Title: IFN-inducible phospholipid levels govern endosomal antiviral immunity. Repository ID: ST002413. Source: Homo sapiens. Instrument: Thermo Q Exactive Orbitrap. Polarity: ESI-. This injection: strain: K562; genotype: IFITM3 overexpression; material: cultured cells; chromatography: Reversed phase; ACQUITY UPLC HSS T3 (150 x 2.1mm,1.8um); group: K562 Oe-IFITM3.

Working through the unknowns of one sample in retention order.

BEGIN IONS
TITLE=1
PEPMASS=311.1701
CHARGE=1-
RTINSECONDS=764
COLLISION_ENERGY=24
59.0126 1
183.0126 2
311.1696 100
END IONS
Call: C17H27O3S-; most likely C17H28O3S as [M-H]-. No structure assigned. Class: Benzene and substituted derivatives. A better scan would help confirm this. (p = 0.91)

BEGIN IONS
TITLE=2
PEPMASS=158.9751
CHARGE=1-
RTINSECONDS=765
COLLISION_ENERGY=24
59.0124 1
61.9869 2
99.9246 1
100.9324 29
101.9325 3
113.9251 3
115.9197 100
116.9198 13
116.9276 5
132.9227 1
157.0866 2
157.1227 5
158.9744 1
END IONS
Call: Reads as inorganic or metal-containing ion. (p = 0.80)

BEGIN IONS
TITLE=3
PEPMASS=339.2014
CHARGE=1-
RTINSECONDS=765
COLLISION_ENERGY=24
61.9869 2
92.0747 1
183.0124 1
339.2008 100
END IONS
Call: Best ion formula, uncertain: C19H31O3S-. A better scan would help confirm this.

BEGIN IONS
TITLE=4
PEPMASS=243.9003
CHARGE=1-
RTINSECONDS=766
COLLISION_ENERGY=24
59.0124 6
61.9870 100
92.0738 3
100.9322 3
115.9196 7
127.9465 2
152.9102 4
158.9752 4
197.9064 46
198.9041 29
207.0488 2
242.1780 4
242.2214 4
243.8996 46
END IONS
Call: Reads as inorganic or metal-containing ion. (p = 0.80)

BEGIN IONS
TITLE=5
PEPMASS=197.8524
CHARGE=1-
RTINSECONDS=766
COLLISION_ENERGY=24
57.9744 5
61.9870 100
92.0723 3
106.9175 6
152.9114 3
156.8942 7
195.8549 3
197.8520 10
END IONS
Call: Reads as inorganic or metal-containing ion. (p = 0.80)

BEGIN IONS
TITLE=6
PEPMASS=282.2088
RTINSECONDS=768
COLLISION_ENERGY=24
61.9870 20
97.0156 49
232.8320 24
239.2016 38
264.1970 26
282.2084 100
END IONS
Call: Precursor loses H2O to 264.1970, HNCO to 239.2016. Best ion formula, uncertain: C16H28NO3-. (p = 0.68)

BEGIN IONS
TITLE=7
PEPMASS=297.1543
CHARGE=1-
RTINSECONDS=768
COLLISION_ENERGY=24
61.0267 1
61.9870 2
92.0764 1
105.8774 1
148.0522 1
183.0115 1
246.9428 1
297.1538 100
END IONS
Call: Composition C16H25O3S-; not identified further.

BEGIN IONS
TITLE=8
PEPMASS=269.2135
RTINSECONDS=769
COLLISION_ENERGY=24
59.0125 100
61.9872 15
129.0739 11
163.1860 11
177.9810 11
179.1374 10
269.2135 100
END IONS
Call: Formula candidates: C16H29O3- (score 0.32, explains 37%). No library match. The spectrum may be mixed.

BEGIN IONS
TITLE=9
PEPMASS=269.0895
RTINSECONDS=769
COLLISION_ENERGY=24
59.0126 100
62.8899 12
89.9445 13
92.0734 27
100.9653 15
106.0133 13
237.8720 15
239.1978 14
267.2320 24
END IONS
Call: Formula candidates: C10H13N4O5- (score 0.21, explains 36%). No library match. The spectrum may be mixed.

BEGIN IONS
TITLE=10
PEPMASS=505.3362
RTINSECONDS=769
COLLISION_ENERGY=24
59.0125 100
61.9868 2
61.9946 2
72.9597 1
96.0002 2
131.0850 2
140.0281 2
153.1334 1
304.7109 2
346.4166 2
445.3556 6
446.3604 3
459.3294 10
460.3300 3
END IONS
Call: No confident formula. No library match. The spectrum may be mixed.

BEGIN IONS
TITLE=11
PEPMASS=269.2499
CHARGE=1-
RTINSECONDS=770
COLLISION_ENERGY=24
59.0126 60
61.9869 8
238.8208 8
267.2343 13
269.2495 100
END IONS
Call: Best ion formula, uncertain: C17H33O2-. (p = 0.80) The spectrum may be mixed.

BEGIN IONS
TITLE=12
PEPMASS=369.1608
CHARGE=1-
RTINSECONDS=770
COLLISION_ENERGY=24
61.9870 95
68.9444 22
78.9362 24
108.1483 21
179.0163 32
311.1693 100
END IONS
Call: Formula candidates: C21H22FN2O3- (score 0.11, explains 64%). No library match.

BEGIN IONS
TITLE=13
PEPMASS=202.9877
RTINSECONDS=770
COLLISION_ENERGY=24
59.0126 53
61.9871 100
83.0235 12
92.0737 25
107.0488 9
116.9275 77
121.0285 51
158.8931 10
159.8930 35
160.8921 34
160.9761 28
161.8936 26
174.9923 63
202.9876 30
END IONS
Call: Reads as inorganic or metal-containing ion. A better scan would help confirm this. (p = 0.78)

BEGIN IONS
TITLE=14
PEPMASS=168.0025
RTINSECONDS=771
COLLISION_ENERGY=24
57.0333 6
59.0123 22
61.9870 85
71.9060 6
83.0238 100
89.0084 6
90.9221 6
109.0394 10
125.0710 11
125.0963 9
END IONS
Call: No confident formula. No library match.

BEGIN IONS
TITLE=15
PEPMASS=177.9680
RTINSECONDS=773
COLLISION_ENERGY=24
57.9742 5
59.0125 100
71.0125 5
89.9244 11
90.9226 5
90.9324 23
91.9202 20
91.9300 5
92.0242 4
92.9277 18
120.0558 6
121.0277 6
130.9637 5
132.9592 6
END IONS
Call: Reads as inorganic or metal-containing ion. (p = 0.80)

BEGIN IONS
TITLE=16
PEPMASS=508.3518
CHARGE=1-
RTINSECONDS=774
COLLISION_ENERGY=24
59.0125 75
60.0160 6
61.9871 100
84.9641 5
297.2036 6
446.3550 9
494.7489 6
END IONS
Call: No confident formula. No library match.

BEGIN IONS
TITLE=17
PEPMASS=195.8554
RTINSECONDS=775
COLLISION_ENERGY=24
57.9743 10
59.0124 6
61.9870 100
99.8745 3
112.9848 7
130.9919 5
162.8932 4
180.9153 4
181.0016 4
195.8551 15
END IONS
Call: Reads as inorganic or metal-containing ion. (p = 0.80)

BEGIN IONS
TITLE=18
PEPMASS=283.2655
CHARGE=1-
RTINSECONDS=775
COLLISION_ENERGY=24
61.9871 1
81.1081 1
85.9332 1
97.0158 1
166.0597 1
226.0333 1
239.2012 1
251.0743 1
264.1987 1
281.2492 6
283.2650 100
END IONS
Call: Composition C18H35O2-; not identified further. A better scan would help confirm this.

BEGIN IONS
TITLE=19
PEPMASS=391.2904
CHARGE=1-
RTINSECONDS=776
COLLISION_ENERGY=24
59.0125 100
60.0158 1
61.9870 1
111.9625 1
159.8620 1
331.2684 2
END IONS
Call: Formula candidates: C21H43O4S- (score 0.17, explains 80%). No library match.

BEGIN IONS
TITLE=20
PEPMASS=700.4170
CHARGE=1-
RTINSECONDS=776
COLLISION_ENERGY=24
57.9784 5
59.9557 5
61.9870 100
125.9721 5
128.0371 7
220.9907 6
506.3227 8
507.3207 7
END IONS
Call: Formula candidates: C36H63NO10P- (score 0.33, explains 84%). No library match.

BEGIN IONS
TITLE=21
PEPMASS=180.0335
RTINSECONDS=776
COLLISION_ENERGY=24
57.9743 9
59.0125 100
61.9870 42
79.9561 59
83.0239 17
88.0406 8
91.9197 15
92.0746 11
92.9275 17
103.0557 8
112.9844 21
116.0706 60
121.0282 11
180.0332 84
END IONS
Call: Formula candidates: C5H10NO4S- (score 0.75, explains 54%). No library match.

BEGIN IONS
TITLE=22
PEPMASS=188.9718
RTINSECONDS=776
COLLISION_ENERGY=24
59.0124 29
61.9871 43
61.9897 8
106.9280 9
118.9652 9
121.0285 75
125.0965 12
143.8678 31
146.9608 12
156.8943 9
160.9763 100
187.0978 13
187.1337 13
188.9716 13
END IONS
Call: Precursor loses CO to 160.9763, C2H2O to 146.9608. No confident formula. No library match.

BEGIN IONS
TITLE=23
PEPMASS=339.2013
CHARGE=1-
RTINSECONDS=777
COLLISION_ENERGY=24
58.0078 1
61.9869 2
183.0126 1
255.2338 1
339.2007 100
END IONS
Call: Best ion formula, uncertain: C19H31O3S-. A better scan would help confirm this.

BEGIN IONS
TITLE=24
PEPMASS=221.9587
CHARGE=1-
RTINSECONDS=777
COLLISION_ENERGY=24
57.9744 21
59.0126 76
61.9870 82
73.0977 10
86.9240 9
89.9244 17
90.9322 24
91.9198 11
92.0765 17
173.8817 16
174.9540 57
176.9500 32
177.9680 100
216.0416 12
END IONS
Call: Reads as inorganic or metal-containing ion. (p = 0.80)

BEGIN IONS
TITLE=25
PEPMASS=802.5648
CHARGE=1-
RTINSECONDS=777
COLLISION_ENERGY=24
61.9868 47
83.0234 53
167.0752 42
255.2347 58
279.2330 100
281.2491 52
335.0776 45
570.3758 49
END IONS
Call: Best ion formula, uncertain: C43H81NO10P-. Class: Glycerophospholipids. (p = 0.65)

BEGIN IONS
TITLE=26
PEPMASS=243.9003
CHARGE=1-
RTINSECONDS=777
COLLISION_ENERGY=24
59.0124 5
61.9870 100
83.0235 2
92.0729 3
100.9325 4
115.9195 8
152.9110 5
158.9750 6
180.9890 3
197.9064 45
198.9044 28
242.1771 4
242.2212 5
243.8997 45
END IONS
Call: Reads as inorganic or metal-containing ion. (p = 0.80)

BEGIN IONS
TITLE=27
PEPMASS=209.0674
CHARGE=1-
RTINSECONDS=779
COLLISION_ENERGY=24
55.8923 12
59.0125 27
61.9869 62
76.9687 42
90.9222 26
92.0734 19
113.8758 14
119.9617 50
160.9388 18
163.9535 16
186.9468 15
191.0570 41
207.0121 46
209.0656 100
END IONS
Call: Precursor loses H2O to 191.0570. No confident formula. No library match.

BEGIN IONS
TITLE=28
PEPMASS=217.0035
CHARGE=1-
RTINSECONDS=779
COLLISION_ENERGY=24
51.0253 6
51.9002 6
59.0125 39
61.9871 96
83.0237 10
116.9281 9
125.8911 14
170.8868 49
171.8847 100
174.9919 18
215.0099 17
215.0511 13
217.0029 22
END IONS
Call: No confident formula. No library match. The spectrum may be mixed.

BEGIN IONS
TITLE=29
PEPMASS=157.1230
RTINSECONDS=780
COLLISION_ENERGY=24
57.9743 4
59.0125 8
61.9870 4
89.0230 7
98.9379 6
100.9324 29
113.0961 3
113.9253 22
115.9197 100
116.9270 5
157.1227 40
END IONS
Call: Best ion formula, uncertain: C9H17O2-. Much of the strong signal is not assigned to this ion. The spectrum may be mixed.
